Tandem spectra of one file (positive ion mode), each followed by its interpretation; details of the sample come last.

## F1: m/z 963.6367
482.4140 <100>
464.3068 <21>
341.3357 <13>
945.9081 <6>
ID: Tentative composition C46H97N2O14P2+. This ion alone may not settle the call. Estimated probability 0.53. tR 1538 s.

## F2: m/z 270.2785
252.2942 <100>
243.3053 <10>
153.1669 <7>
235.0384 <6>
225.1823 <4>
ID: Tentative composition C17H36NO+. A better scan would help confirm this. Some main peaks are unassigned, so the spectrum may be mixed. tR 1564 s.

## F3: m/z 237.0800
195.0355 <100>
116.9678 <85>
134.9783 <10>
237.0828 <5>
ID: Reads as calcium adduct ion (CaC8H21O3S+). Estimated probability 0.93. tR 1586 s.

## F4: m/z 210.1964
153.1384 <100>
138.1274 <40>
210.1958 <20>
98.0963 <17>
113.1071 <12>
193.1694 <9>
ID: Likely formula C12H23N3 ([M+H]+, ion C12H24N3+). Estimated probability 0.85. tR 1593 s.
Peak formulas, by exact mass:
- 98.0963 C6H12N+
- 113.1071 C6H13N2+
- 138.1274 C9H16N+
- 153.1384 C9H17N2+
- 193.1694 C12H21N2+
- 210.1958 C12H24N3+ (precursor)

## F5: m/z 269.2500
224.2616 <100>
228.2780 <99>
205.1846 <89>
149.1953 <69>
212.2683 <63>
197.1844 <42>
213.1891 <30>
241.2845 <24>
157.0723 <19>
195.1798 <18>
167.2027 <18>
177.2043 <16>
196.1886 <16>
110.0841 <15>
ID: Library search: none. No formula scored well. Mass differences fit C4H8 to 213.1891. tR 1596 s.

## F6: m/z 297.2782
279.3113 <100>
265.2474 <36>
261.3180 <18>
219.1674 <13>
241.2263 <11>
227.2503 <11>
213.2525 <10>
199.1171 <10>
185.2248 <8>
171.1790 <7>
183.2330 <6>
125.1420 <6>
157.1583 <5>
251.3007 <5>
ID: Tentative composition C19H37O2+. Some main peaks are unassigned, so the spectrum may be mixed. tR 1607 s.

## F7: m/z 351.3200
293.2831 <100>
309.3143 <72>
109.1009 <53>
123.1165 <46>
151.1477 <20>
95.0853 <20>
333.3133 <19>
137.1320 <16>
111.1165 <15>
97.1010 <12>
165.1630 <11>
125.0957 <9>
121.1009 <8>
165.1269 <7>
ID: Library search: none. No formula scored well. By mass alone: 151.1477 C11H19+, 137.1320 C10H17+, 123.1165 C9H15+, 121.1009 C9H13+, 111.1165 C8H15+, 109.1009 C8H13+, 97.1010 C7H13+, 95.0853 C7H11+. tR 1613 s.

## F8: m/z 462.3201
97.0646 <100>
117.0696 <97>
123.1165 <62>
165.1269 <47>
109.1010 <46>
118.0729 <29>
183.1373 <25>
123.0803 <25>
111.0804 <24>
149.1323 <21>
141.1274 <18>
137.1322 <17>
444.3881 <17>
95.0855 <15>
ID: Tentative composition C27H44NO5+. Estimated probability 0.76. tR 1634 s.
Peak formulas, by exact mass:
- 95.0855 C7H11+
- 97.0646 C6H9O+
- 109.1010 C8H13+
- 111.0804 C7H11O+
- 117.0696 C9H9+
- 123.0803 C8H11O+
- 123.1165 C9H15+
- 137.1322 C10H17+
- 141.1274 C9H17O+
- 149.1323 C11H17+
- 165.1269 C11H17O+
- 183.1373 C11H19O2+

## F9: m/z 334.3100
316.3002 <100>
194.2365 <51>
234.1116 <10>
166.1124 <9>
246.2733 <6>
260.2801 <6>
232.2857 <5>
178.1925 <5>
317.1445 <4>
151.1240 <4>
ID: Tentative composition C22H40NO+. Estimated probability 0.61. tR 1638 s.
Peak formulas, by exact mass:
- 316.3002 C22H38N+

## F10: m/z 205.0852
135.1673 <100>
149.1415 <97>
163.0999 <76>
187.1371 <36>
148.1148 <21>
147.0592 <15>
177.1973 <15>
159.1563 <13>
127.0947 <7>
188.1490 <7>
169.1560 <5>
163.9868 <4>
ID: Tentative composition C12H13O3+. A better scan would help confirm this. Some main peaks are unassigned, so the spectrum may be mixed. tR 1642 s.

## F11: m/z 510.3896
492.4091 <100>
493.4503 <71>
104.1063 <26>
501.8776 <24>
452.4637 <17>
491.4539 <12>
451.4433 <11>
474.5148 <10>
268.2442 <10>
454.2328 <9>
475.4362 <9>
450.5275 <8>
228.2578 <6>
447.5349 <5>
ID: Tentative composition C26H57NO6P+. Some main peaks are unassigned, so the spectrum may be mixed. tR 1646 s.

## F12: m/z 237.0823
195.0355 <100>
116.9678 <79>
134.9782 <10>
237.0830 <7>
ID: Reads as calcium adduct ion (CaC8H21O3S+). Estimated probability 0.93. tR 1650 s.

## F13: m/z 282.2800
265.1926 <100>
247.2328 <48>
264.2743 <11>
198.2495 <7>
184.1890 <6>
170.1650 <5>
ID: Ion formula C18H36NO+; adduct and structure open. A better scan would help confirm this. Some main peaks are unassigned, so the spectrum may be mixed. tR 1665 s.

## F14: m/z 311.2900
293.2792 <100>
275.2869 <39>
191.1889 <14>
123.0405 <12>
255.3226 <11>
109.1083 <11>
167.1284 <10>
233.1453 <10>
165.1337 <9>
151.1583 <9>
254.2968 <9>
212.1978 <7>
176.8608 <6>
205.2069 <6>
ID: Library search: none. No formula scored well. Mass differences fit H2O to 293.2792. tR 1665 s.

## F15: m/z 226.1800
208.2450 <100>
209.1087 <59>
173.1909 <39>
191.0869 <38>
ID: Ion formula C13H24NO2+; adduct and structure open. A better scan would help confirm this. Some main peaks are unassigned, so the spectrum may be mixed. tR 1666 s.

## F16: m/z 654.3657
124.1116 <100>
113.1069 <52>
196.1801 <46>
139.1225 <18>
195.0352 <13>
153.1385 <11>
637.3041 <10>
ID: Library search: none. No formula scored well. By mass alone: 153.1385 C9H17N2+, 139.1225 C8H15N2+, 124.1116 C8H14N+, 113.1069 C6H13N2+. tR 1693 s.

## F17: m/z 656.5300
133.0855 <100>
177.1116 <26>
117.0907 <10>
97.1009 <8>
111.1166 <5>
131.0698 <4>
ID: Tentatively CCCCCCCCCCCCCCCCOCCOCCOCCOCCOCCOCCOCCOCCOCCO or a related isomer (C34H70O10, [M+NH4]+). Estimated probability 0.63. tR 1696 s.
Peak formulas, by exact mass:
- 97.1009 C7H13+
- 111.1166 C8H15+
- 117.0907 C6H13O2+
- 131.0698 C6H11O3+
Structure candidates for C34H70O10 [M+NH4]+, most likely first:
- CCCCCCCCCCCCCCCCOCCOCCOCCOCCOCCOCCOCCOCCOCCO: 63%
- none of these: 37%

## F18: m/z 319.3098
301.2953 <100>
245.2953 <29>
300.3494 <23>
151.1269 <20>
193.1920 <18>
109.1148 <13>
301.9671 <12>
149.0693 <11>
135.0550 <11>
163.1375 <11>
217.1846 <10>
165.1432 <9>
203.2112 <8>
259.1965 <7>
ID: Tentative composition C21H39N2+. tR 1715 s.

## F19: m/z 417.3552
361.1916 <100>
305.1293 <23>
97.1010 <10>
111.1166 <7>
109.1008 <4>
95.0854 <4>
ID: Tentative composition C24H49O5+. Some main peaks are unassigned, so the spectrum may be mixed. tR 1716 s.

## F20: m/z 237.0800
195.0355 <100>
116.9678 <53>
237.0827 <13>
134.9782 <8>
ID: Reads as calcium adduct ion (CaC8H21O3S+). Estimated probability 0.93. tR 1716 s.

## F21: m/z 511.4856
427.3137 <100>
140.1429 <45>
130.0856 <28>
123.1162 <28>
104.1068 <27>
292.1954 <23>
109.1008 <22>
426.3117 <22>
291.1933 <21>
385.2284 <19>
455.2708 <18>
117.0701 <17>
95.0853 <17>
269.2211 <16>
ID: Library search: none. No formula scored well. By mass alone: 140.1429 C9H18N+, 123.1162 C9H15+, 117.0701 C9H9+, 109.1008 C8H13+, 104.1068 C5H14NO+, 95.0853 C7H11+. Often a marker: 104.1068 (choline); isomers are possible. tR 1742 s.

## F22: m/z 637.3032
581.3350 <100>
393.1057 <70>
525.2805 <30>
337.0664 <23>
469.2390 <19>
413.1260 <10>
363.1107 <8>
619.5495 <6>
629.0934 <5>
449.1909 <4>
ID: Tentative composition C33H51O8P2+. A better scan would help confirm this. tR 1746 s.

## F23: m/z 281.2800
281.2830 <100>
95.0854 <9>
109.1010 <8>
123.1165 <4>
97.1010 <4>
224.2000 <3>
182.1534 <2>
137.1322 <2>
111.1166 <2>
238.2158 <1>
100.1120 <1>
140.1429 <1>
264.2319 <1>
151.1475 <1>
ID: Likely formula C19H36O ([M+H]+, ion C19H37O+). Estimated probability 0.73. tR 1755 s.
Peak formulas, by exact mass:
- 95.0854 C7H11+
- 97.1010 C7H13+
- 109.1010 C8H13+
- 111.1166 C8H15+
- 123.1165 C9H15+
- 137.1322 C10H17+
- 151.1475 C11H19+
- 281.2830 C19H37O+ (precursor)

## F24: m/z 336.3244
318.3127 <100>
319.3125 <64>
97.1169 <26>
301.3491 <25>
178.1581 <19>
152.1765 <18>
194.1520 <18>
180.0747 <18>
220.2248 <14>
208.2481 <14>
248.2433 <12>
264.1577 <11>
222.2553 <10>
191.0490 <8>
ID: Tentative composition C22H42NO+. Some main peaks are unassigned, so the spectrum may be mixed. tR 1762 s.

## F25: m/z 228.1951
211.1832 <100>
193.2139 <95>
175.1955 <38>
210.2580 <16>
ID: Tentative composition C13H26NO2+. A better scan would help confirm this. Some main peaks are unassigned, so the spectrum may be mixed. tR 1766 s.

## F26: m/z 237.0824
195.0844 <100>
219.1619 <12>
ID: Reads as calcium adduct ion (CaC8H21O3S+). A better scan would help confirm this. Estimated probability 0.91. tR 1791 s.

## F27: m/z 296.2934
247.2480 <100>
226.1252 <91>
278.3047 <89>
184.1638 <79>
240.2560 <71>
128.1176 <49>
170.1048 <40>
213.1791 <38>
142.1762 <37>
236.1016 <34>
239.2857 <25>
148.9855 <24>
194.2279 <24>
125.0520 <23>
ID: Tentative composition C19H38NO+. A better scan would help confirm this. Some main peaks are unassigned, so the spectrum may be mixed. tR 1802 s.

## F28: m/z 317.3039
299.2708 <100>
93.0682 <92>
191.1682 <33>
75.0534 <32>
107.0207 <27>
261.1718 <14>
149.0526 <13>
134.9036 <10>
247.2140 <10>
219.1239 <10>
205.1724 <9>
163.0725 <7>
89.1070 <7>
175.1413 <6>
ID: Tentative composition C19H41O3+. Some main peaks are unassigned, so the spectrum may be mixed. tR 1804 s.

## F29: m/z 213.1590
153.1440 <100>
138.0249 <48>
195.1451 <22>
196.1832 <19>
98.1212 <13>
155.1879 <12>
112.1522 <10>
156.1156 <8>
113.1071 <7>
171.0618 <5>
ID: Ion formula C11H21N2O2+; adduct and structure open. A better scan would help confirm this. Some main peaks are unassigned, so the spectrum may be mixed. tR 1806 s.

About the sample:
Source: Homo sapiens
Mass spectrometer: LTQ Orbitrap Velos
Time: 48 h
Material: primary human airway epithelial cells
Treatment: mock infection
Method: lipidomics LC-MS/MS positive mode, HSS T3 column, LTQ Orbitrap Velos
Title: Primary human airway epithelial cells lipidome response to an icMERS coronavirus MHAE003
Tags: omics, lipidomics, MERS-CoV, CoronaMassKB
